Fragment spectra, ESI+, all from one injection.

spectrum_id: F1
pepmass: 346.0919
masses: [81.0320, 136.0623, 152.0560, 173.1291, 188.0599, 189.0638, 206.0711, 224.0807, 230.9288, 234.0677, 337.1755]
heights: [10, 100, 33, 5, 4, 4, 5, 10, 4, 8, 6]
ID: Tentatively COP(=O)(O)OC1CC(n2cnc3c(N)ncnc32)OC1CO or a related isomer (C11H16N5O6P, [M+H]+). (p = 0.50). RT 0.6 min.
Annotated peaks: m/z 173.1291 C8H17N2O2+ | m/z 136.0623 C5H6N5+ | m/z 81.0320 C3H3N3+•
Candidates for C11H16N5O6P [M+H]+, with the chance of each: 0.41 COP(=O)(O)OC1CC(n2cnc3c(N)ncnc32)OC1CO | 0.06 COP(=O)(O)OCC1OC(n2cnc3c(N)ncnc32)CC1O | 0.53 not listed

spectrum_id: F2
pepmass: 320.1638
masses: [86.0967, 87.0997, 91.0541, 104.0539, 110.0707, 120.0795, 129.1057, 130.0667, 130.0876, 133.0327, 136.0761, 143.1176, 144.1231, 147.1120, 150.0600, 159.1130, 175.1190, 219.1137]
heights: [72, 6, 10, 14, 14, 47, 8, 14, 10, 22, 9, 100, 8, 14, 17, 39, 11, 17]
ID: Likely formula C13H25N3O4S ([M+H]+, ion C13H26N3O4S+). A better scan would help confirm this. (p = 0.86). RT 3.0 min.
Annotated peaks: m/z 219.1137 C12H15N2O2+ | m/z 159.1130 C7H15N2O2+ | m/z 147.1120 C6H15N2O2+ | m/z 143.1176 C7H15N2O+ | m/z 136.0761 C8H10NO+ | m/z 133.0327 C5H9O2S+ | m/z 110.0707 C5H8N3+ | m/z 91.0541 C7H7+ | m/z 86.0967 C5H12N+

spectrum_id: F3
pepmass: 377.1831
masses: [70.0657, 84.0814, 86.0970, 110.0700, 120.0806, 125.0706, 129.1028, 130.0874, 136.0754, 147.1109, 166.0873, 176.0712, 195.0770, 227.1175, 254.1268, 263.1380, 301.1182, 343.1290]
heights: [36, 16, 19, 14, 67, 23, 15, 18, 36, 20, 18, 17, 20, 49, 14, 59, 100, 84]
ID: Tentatively Asn-Pro-Phe, NC(=O)CC(N)C(=O)N1CCCC1C(=O)NC(Cc1ccccc1)C(=O)O or a related isomer (C18H24N4O5, [M+H]+). (p = 0.67). RT 3.1 min.
Annotated peaks: m/z 301.1182 C16H17N2O4+ loss of C2H8N2O | m/z 263.1380 C14H19N2O3+ | m/z 254.1268 C12H18N2O4+• | m/z 227.1175 C14H15N2O+ | m/z 195.0770 C9H11N2O3+ | m/z 176.0712 C10H10NO2+ | m/z 166.0873 C9H12NO2+ | m/z 136.0754 C8H10NO+ | m/z 129.1028 C6H13N2O+ | m/z 125.0706 C6H9N2O+ | m/z 120.0806 C8H10N+ | m/z 86.0970 C5H12N+ | m/z 84.0814 C5H10N+ | m/z 70.0657 C4H8N+
Candidates for C18H24N4O5 [M+H]+, with the chance of each: 0.67 Asn-Pro-Phe, NC(=O)CC(N)C(=O)N1CCCC1C(=O)NC(Cc1ccccc1)C(=O)O | 0.33 not listed

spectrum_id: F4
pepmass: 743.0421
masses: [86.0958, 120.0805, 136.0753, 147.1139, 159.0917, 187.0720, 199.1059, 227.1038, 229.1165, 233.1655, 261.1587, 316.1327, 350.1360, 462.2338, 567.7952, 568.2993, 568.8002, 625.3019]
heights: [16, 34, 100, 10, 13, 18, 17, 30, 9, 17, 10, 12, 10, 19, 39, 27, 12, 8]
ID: Low-mass fragments fit 159.0917 C10H11N2+, 120.0805 C8H10N+, 86.0958 C5H12N+. Often a marker: 120.0805 (phenylalanine immonium), 86.0958 (leucine or isoleucine immonium); isomers are possible. Formula: undetermined. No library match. RT 4.1 min.

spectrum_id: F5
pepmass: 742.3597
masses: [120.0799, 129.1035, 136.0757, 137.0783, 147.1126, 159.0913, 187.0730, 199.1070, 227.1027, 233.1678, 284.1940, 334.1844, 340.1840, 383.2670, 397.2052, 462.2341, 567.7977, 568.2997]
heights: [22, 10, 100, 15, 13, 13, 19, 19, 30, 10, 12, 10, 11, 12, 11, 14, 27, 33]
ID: Low-mass fragments fit 159.0913 C10H11N2+, 147.1126 C6H15N2O2+. Formula: undetermined. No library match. RT 4.1 min.

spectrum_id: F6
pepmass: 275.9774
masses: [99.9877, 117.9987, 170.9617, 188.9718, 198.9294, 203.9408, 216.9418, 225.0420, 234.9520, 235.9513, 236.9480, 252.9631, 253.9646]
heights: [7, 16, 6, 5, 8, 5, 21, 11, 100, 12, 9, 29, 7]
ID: Likely inorganic or metal-containing ion. (p = 0.80). RT 4.3 min.

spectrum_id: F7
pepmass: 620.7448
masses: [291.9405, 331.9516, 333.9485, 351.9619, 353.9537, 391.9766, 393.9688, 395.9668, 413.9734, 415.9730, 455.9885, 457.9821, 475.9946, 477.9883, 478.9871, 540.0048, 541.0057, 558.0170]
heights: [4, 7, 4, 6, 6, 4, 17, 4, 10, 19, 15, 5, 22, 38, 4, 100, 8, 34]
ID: Likely inorganic or metal-containing ion. (p = 0.80). RT 4.7 min.

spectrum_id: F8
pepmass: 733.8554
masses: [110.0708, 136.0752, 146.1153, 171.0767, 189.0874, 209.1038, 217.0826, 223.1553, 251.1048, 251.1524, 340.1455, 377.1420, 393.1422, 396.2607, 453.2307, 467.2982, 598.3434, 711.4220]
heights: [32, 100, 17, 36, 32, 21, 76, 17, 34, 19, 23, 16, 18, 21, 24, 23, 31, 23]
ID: Low-mass fragments fit 110.0708 C5H8N3+. Often a marker: 110.0708 (histidine immonium); isomers are possible. Formula: undetermined. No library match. RT 4.8 min.

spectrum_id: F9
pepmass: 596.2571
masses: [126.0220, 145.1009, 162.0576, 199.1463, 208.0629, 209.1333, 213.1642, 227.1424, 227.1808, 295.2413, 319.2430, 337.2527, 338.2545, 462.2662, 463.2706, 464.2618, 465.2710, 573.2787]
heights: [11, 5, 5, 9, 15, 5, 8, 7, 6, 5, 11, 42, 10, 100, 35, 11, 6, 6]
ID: Tentatively 3-Sulfocholyltaurine, CC(CCC(=O)NCCS(=O)(=O)O)C1CCC2C3C(O)CC4CC(OS(=O)(=O)O)CCC4(C)C3CC(O)C12C or a related isomer (C26H45NO10S2, [M+H]+). Class: Steroids and steroid derivatives. (p = 0.52). RT 5.8 min.
Annotated peaks: m/z 337.2527 C24H33O+ | m/z 319.2430 C24H31+ | m/z 295.2413 C22H31+ | m/z 227.1808 C17H23+ | m/z 227.1424 C16H19O+ | m/z 213.1642 C16H21+ | m/z 209.1333 C16H17+ | m/z 208.0629 C7H14NO4S+ | m/z 162.0576 C6H12NO2S+ | m/z 145.1009 C11H13+ | m/z 126.0220 C2H8NO3S+
Candidates for C26H45NO10S2 [M+H]+, with the chance of each: 0.40 3-Sulfocholyltaurine, CC(CCC(=O)NCCS(=O)(=O)O)C1CCC2C3C(O)CC4CC(OS(=O)(=O)O)CCC4(C)C3CC(O)C12C | 0.13 CC(CCC(=O)NCCS(=O)(=O)O)C1CCC2C3C(OS(=O)(=O)O)CC4CC(O)CCC4(C)C3CC(O)C12C | 0.06 CC(CCC(=O)NCCS(=O)(=O)O)C1CCC2C3C(OS(=O)(=O)O)C(O)C4CC(O)CCC4(C)C3CCC12C | 0.41 not listed

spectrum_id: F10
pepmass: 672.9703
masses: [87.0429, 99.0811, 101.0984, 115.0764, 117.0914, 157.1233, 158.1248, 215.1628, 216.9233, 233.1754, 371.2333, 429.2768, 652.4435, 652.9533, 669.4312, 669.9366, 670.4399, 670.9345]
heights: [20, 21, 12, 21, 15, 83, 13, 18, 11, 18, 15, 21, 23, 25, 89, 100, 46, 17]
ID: Low-mass fragments fit 157.1233 C9H17O2+, 117.0914 C6H13O2+, 115.0764 C6H11O2+, 99.0811 C6H11O+. Formula: undetermined. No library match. RT 10.1 min.

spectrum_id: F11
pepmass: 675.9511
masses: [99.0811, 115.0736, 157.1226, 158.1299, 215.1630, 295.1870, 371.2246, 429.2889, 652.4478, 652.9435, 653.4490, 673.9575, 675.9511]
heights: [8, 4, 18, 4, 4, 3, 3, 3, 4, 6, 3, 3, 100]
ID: Low-mass fragments fit 157.1226 C9H17O2+, 99.0811 C6H11O+. Formula: undetermined. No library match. RT 10.1 min.

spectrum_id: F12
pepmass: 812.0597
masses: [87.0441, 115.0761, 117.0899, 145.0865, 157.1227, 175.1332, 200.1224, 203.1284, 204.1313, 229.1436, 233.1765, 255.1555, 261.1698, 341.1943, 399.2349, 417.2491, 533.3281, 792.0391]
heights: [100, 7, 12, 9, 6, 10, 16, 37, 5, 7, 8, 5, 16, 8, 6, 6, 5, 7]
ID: Low-mass fragments fit 157.1227 C9H17O2+, 145.0865 C7H13O3+, 115.0761 C6H11O2+, 87.0441 C4H7O2+. Formula: undetermined. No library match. RT 10.3 min.

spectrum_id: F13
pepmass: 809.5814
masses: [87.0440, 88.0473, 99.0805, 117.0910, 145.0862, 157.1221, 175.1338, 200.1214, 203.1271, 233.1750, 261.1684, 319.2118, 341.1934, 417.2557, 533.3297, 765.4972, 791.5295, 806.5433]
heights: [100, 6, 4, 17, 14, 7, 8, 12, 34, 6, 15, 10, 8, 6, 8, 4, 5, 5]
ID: Low-mass fragments fit 145.0862 C7H13O3+, 87.0440 C4H7O2+. Formula: undetermined. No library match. RT 10.3 min.

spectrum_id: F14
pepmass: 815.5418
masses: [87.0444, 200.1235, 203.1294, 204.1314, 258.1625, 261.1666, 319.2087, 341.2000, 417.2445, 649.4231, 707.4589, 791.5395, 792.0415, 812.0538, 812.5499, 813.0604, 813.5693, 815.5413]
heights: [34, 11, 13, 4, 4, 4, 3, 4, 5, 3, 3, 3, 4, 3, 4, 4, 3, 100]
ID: Low-mass fragments fit 87.0444 C4H7O2+. Formula: undetermined. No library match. RT 10.3 min.

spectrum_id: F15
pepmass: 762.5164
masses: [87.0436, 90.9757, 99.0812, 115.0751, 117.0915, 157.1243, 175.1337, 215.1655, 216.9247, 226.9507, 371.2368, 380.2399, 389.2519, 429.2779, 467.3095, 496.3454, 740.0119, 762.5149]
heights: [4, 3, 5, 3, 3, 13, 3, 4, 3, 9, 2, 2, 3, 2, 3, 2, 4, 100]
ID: Low-mass fragments fit 117.0915 C6H13O2+, 99.0812 C6H11O+, 87.0436 C4H7O2+. Formula: undetermined. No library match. RT 10.6 min.

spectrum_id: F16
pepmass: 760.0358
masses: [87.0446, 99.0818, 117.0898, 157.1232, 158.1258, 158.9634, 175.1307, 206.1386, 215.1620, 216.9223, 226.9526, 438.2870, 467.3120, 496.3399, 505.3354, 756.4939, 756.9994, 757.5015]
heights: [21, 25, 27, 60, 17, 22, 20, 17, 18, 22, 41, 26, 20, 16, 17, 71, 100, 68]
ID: Low-mass fragments fit 157.1232 C9H17O2+, 87.0446 C4H7O2+. Formula: undetermined. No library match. RT 10.6 min.

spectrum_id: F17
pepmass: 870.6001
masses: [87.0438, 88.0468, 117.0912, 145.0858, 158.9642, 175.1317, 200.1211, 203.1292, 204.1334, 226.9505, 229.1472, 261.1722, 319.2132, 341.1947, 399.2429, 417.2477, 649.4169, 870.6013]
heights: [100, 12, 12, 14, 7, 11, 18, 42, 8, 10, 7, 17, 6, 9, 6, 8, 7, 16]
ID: Low-mass fragments fit 117.0912 C6H13O2+, 87.0438 C4H7O2+. Formula: undetermined. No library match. RT 10.6 min.

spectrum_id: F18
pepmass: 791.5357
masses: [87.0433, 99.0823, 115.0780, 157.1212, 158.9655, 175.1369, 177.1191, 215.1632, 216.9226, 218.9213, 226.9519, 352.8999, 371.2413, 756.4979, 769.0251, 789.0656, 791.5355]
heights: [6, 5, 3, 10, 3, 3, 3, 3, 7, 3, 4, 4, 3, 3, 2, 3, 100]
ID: Precursor loses H2O + NH3 to 756.4979. Low-mass fragments fit 87.0433 C4H7O2+. Formula: undetermined. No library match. RT 10.8 min.

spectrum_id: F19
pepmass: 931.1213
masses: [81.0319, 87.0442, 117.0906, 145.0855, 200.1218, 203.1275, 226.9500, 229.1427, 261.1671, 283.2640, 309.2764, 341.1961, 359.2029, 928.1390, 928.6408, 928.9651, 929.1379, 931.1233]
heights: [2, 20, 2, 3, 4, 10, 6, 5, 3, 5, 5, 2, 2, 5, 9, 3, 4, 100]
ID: Low-mass fragments fit 87.0442 C4H7O2+. Formula: undetermined. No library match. RT 11.1 min.

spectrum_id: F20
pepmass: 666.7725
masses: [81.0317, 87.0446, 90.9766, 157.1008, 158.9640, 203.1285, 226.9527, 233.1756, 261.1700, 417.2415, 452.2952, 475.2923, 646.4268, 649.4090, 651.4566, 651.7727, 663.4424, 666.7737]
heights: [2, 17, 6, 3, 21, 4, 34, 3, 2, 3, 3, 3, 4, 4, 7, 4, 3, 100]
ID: Low-mass fragments fit 157.1008 C12H13+, 87.0446 C4H7O2+. Formula: undetermined. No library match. RT 11.5 min.

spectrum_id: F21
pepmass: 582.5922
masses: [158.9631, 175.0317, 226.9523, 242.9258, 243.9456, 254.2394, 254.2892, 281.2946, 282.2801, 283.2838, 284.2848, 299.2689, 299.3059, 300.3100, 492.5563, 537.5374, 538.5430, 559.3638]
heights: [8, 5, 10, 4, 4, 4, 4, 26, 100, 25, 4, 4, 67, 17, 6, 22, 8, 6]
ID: Likely N-[2-(hexadecanoylamino)ethyl]octadecanamide, CCCCCCCCCCCCCCCCCC(=O)NCCNC(=O)CCCCCCCCCCCCCCC or a close isomer (C36H72N2O2, [M+NH4]+). (p = 0.71). RT 11.7 min.
Annotated peaks: m/z 537.5374 C34H69N2O2+ loss of C2H7N | m/z 299.3059 C18H39N2O+ | m/z 282.2801 C18H36NO+ | m/z 281.2946 C18H37N2+
Candidates for C36H72N2O2 [M+NH4]+, with the chance of each: 0.71 N-[2-(hexadecanoylamino)ethyl]octadecanamide, CCCCCCCCCCCCCCCCCC(=O)NCCNC(=O)CCCCCCCCCCCCCCC | 0.29 not listed

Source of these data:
Sample origin: Mus musculus
Instrument: maXis
Study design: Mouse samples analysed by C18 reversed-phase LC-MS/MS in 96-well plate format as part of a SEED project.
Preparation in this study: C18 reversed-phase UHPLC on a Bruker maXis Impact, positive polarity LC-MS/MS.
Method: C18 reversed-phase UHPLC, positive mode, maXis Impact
Dataset: SEED - select analysis files
Keywords: SEED
Accession: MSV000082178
